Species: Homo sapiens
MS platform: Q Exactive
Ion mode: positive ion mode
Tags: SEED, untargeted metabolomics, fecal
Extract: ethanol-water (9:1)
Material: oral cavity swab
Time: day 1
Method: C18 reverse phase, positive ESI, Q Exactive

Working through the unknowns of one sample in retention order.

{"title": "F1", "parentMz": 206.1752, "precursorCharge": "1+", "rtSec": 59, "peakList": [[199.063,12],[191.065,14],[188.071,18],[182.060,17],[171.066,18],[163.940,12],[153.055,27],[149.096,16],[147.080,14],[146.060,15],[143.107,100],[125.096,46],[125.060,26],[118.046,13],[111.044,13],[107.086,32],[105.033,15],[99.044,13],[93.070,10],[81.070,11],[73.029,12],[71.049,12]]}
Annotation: C10H24NO3+; most likely C10H20O3 as [M+NH4]+. No structure assigned.

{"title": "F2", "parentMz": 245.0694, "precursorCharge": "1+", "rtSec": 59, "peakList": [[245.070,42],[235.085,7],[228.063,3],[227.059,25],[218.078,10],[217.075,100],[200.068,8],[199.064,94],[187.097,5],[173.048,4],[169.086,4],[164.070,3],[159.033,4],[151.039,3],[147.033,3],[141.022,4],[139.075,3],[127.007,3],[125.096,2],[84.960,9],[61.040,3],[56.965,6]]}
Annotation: Reads as metal adduct ion.

{"title": "F3", "parentMz": 284.2074, "precursorCharge": "1+", "rtSec": 60, "peakList": [[253.084,2],[242.995,6],[240.152,13],[239.149,90,"C10H23O6+ (loss of C2H7N)"],[223.094,5],[195.122,5,"C8H19O5+ (loss of C4H11NO)"],[177.113,10],[165.089,4],[163.075,2],[151.097,5,"C6H15O4+ (loss of C6H15NO2)"],[134.089,7],[133.086,65,"C6H13O3+ (loss of C6H17NO3)"],[125.097,2],[99.044,2],[89.060,100,"C4H9O2+ (loss of C8H21NO4)"],[73.029,9,"C3H5O2+"]]}
Annotation: [M+NH4]+ of C12H26O6; best candidate, uncertain: 3,6,9,12,15-Pentaoxaheptadecan-1-ol, CCOCCOCCOCCOCCOCCO.
Candidates for C12H26O6 [M+NH4]+, with the chance of each: 54% 3,6,9,12,15-Pentaoxaheptadecan-1-ol, CCOCCOCCOCCOCCOCCO; 46% something else

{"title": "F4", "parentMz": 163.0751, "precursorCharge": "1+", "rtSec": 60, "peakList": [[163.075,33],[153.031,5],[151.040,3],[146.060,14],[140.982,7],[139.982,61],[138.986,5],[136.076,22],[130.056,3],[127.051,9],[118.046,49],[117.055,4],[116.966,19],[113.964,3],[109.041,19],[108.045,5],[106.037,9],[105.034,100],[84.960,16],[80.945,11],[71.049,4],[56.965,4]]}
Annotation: The ion is C10H11O2+. Some main peaks are unassigned, so the spectrum may be mixed.

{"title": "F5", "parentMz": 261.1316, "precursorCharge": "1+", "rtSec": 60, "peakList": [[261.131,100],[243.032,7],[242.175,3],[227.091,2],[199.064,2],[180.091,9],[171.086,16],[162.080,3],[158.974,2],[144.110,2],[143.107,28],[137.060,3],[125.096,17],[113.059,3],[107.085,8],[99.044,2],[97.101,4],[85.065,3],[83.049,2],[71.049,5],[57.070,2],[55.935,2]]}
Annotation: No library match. Formula: undetermined. Fragments with one fitting formula: 107.085 C8H11+, 97.101 C7H13+, 71.049 C4H7O+, 57.070 C4H9+.

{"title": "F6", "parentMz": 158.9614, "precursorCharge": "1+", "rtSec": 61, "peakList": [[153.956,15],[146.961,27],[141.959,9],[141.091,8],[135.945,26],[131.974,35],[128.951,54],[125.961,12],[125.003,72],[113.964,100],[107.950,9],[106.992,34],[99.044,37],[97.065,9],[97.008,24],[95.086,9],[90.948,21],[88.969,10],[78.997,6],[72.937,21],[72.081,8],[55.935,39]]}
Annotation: Reads as inorganic or metal-containing ion.

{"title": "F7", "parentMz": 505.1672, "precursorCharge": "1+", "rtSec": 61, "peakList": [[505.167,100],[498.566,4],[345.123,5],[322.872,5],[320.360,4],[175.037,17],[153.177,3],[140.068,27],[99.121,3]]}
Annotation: The ion is C23H30NaO11+. This scan alone may not settle the call.

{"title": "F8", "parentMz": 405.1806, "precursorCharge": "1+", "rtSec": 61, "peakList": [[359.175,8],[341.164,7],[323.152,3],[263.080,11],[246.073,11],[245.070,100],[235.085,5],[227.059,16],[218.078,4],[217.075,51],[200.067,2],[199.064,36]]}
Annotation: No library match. Formula candidates: C16H29N4O6S+ (score 0.20, explains 98%).

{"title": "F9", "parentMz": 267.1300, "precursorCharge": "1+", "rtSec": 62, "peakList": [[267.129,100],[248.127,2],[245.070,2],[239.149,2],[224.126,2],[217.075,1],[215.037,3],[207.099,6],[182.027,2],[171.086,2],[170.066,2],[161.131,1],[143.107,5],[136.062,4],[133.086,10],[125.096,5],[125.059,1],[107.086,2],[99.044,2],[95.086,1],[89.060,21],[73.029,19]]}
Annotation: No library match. Formula: undetermined. Fragments with one fitting formula: 95.086 C7H11+, 89.060 C4H9O2+, 73.029 C3H5O2+. Often a marker: 89.060 (polyethylene glycol unit); isomers are possible.

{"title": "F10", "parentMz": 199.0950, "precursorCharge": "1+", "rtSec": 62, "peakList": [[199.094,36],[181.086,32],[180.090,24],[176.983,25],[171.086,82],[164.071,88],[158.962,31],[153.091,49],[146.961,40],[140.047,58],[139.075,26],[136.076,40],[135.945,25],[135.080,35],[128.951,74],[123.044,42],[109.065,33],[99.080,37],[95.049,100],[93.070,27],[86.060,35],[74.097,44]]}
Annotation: C10H15O4+; most likely C10H14O4 as [M+H]+. No structure assigned.

{"title": "F11", "parentMz": 155.1072, "precursorCharge": "1+", "rtSec": 62, "peakList": [[155.107,58,"C9H15O2+ (precursor)"],[153.031,14],[137.060,15],[131.974,38],[113.964,100],[111.081,15,"C7H11O+ (loss of C2H4O)"],[109.101,21,"C8H13+ (loss of CH2O2)"],[109.065,36,"C7H9O+ (loss of C2H6O)"],[99.044,29,"C5H7O2+ (loss of C4H8)"],[98.060,29],[97.065,49,"C6H9O+ (loss of C3H6O)"],[95.086,29,"C7H11+ (loss of C2H4O2)"],[95.049,42,"C6H7O+ (loss of C3H8O)"],[93.070,16,"C7H9+ (loss of C2H6O2)"],[90.948,14],[86.060,12],[85.065,14,"C5H9O+ (loss of C4H6O)"],[81.070,32,"C6H9+ (loss of C3H6O2)"],[72.937,44],[71.049,16,"C4H7O+ (loss of C5H8O)"],[67.055,29,"C5H7+ (loss of C4H8O2)"],[56.965,18]]}
Annotation: The ion is C9H15O2+. May be an in-source fragment.

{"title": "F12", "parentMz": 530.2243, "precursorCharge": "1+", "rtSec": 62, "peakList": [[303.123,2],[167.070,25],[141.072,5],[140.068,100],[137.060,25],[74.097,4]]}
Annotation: Best ion formula, uncertain: C24H36NO12+. This ion alone may not settle the call. Some main peaks are unassigned, so the spectrum may be mixed.

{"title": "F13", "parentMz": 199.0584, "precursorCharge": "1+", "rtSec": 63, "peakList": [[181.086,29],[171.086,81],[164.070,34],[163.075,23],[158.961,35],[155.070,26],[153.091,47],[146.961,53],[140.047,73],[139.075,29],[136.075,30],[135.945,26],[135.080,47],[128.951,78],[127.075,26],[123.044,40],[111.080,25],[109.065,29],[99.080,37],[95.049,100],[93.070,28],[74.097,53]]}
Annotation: C9H11O5+; most likely C9H10O5 as [M+H]+. No structure assigned.

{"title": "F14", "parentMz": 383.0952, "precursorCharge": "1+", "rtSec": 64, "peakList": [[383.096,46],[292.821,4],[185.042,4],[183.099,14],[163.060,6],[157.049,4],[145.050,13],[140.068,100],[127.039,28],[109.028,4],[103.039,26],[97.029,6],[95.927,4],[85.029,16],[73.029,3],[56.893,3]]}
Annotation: C15H20NaO10+; most likely C15H20O10 as [M+Na]+. No structure assigned.

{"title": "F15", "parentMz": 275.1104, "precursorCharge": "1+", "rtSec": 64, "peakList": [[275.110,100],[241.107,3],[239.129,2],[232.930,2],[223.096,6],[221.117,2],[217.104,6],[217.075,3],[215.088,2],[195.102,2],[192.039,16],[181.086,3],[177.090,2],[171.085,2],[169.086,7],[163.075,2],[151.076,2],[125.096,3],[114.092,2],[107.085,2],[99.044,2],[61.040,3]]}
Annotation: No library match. Formula: undetermined. Fragments with one fitting formula: 114.092 C6H12NO+, 107.085 C8H11+.

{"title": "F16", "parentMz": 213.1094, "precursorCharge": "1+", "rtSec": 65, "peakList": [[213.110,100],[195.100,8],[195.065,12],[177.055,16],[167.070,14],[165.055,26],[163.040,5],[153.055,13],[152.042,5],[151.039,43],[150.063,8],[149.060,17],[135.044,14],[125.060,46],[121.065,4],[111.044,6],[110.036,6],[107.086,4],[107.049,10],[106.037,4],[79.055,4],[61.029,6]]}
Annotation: Best ion formula, uncertain: C9H18NaO4+. This spectrum alone may not be enough to confirm it.

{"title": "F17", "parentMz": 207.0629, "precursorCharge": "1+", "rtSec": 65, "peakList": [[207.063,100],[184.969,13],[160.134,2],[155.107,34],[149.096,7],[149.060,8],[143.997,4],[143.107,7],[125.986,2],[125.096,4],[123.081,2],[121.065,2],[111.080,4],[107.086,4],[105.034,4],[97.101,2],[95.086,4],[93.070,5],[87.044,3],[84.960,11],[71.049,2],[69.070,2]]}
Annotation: The ion is C9H12NaO4+. This ion alone may not settle the call.

{"title": "F18", "parentMz": 267.1182, "precursorCharge": "1+", "rtSec": 66, "peakList": [[267.119,100,"C12H20NaO5+ (precursor)"],[245.034,1],[239.150,1],[227.023,1],[209.080,1],[207.100,5,"C10H16NaO3+ (loss of C2H4O2)"],[195.102,1,"C11H15O3+ (loss of CH5NaO2)"],[182.026,1],[165.092,1,"C10H13O2+ (loss of C2H7NaO3)"],[154.087,2],[149.096,1,"C10H13O+ (loss of C2H7NaO4)"],[137.077,1],[136.073,18],[133.086,7,"C6H13O3+ (loss of C6H7NaO2)"],[114.092,3],[112.075,1],[99.044,1,"C5H7O2+ (loss of C7H13NaO3)"],[95.086,1,"C7H11+ (loss of C5H9NaO5)"],[89.060,14,"C4H9O2+ (loss of C8H11NaO3)"],[87.044,1,"C4H7O2+ (loss of C8H13NaO3)"],[84.036,1],[73.029,13,"C3H5O2+ (loss of C9H15NaO3)"]]}
Annotation: Best ion formula, uncertain: C12H20NaO5+. This scan alone may not settle the call.

{"title": "F19", "parentMz": 327.2004, "precursorCharge": "1+", "rtSec": 66, "peakList": [[327.202,4,"C14H31O8+ (precursor)"],[300.108,11],[299.105,40],[283.175,22,"C12H27O7+ (loss of C2H4O)"],[250.939,10],[232.928,13],[232.026,16],[214.016,17],[213.111,3],[188.037,3],[186.021,4],[177.112,15,"C8H17O4+ (loss of C6H14O4)"],[170.027,4],[140.068,10],[136.074,3],[133.086,49,"C6H13O3+ (loss of C8H18O5)"],[114.091,46],[98.984,3],[90.063,3],[89.060,100,"C4H9O2+"],[87.044,5,"C4H7O2+"],[73.029,16,"C3H5O2+"]]}
Annotation: [M+H]+ of C14H30O8; best candidate, uncertain: heptaethylene glycol, OCCOCCOCCOCCOCCOCCOCCO.
Candidates for C14H30O8 [M+H]+, with the chance of each: 64% heptaethylene glycol, OCCOCCOCCOCCOCCOCCOCCO; 36% something else

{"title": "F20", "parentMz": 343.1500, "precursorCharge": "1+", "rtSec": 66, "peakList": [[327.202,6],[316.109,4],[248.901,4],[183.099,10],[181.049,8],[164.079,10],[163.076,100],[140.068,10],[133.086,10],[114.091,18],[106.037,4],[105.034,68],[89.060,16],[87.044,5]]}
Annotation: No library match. Formula candidates: C15H23N2O7+ (score 0.33, explains 74%). Fragments with one fitting formula: 89.060 C4H9O2+, 87.044 C4H7O2+. Often a marker: 89.060 (polyethylene glycol unit); isomers are possible.

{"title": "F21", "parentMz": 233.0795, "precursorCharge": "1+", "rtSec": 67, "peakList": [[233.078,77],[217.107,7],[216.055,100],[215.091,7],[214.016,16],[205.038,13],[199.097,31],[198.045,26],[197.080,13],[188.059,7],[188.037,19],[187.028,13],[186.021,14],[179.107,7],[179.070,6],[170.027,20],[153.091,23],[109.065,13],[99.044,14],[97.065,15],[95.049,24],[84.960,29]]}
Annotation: Best ion formula, uncertain: C11H14NaO4+. This scan alone may not settle the call.

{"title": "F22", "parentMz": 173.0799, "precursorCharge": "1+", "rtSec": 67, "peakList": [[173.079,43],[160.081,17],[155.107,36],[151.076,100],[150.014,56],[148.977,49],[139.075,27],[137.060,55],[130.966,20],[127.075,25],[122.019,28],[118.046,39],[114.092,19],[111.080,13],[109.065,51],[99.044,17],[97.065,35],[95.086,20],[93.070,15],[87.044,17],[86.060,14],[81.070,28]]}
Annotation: The ion is C8H13O4+. This scan alone may not settle the call. Some main peaks are unassigned, so the spectrum may be mixed.
